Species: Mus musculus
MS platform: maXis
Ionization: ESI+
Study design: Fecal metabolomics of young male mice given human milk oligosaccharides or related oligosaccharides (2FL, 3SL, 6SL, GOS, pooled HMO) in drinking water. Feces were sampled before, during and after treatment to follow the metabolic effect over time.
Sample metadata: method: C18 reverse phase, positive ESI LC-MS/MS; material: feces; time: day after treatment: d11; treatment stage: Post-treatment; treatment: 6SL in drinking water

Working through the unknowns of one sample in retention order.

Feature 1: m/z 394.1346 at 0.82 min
{"ions": [[111.044, 29, "C6H7O2+"], [123.046, 37], [132.043, 34], [136.039, 48], [138.054, 33], [145.053, 29], [150.055, 78, "C8H8NO2+"], [151.040, 46, "C8H7O3+"], [152.049, 36, "C11H6N+"], [176.071, 26, "C10H10NO2+"], [178.051, 42], [179.035, 100], [179.057, 27, "C9H9NO3+•"], [182.044, 64, "C8H8NO4+"], [186.075, 27, "C8H12NO4+"], [188.090, 32], [192.071, 27], [196.058, 83], [214.067, 27], [238.071, 39], [316.104, 31, "C13H18NO8+ (loss of C2H6O3)"], [376.119, 38]]}
Best ion formula, uncertain: C15H24NO11+. (p = 0.52)

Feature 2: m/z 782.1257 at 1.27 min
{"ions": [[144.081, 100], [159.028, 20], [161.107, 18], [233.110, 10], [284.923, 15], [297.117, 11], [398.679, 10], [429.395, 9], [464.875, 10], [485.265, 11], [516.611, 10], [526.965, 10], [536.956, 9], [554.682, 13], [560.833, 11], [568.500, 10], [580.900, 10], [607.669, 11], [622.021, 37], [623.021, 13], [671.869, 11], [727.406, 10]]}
Low-mass fragments fit 161.107 C10H13N2+, 144.081 C10H10N+.

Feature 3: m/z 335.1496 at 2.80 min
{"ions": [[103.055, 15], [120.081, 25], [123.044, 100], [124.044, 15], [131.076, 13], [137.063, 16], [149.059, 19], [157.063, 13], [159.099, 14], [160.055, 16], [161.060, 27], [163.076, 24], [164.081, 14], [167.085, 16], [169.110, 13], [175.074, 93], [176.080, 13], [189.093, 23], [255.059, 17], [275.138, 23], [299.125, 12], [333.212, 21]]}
Low-mass fragments fit 120.081 C8H10N+. Often a marker: 120.081 (phenylalanine immonium); isomers are possible.

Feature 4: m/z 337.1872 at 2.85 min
{"ions": [[84.081, 19, "C5H10N+"], [91.055, 12], [98.973, 18], [103.065, 11], [107.061, 18, "C6H7N2+"], [114.101, 15], [119.049, 34, "C8H7O+"], [120.080, 25, "C8H10N+"], [123.044, 30, "C7H7O2+"], [137.077, 11], [147.043, 29, "C9H7O2+"], [159.092, 15, "C10H11N2+"], [164.092, 11, "C6H14NO4+"], [175.039, 72, "C10H7O3+"], [175.121, 16], [187.008, 16], [199.148, 11], [205.015, 12], [207.065, 100, "C11H11O4+"], [223.025, 15], [241.033, 18], [337.188, 16, "precursor"]]}
Best ion formula, uncertain: C16H25N4O4+. (p = 0.52)

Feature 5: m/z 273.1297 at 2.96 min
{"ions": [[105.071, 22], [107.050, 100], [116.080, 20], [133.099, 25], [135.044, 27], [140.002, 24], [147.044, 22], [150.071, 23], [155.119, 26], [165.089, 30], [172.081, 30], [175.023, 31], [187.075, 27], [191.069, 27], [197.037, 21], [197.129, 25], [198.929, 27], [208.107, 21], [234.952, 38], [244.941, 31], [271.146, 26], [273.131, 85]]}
Low-mass fragments fit 105.071 C8H9+.

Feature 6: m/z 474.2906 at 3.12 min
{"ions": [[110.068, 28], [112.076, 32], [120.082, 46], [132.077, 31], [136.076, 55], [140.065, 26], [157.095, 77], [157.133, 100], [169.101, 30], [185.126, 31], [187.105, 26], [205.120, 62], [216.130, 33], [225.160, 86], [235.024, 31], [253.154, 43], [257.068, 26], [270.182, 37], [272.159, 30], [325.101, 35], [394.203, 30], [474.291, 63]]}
Low-mass fragments fit 169.101 C13H13+, 136.076 C8H10NO+. Often a marker: 136.076 (tyrosine immonium); isomers are possible.

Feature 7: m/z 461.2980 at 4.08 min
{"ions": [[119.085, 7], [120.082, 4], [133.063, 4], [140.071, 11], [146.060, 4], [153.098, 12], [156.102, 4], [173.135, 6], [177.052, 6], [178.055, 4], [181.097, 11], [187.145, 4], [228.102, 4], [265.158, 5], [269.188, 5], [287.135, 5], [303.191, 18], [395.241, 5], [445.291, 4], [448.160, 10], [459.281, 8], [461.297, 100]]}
Low-mass fragments fit 140.071 C7H10NO2+, 120.082 C8H10N+, 119.085 C9H11+. Often a marker: 120.082 (phenylalanine immonium); isomers are possible.

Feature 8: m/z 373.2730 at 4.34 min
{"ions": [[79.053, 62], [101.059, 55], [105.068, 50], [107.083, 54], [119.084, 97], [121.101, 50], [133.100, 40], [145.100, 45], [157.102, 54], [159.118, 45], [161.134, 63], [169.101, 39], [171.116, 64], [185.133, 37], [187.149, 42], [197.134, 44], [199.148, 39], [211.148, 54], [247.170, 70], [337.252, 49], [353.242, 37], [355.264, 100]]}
Ion formula C24H37O3+; adduct and structure open.
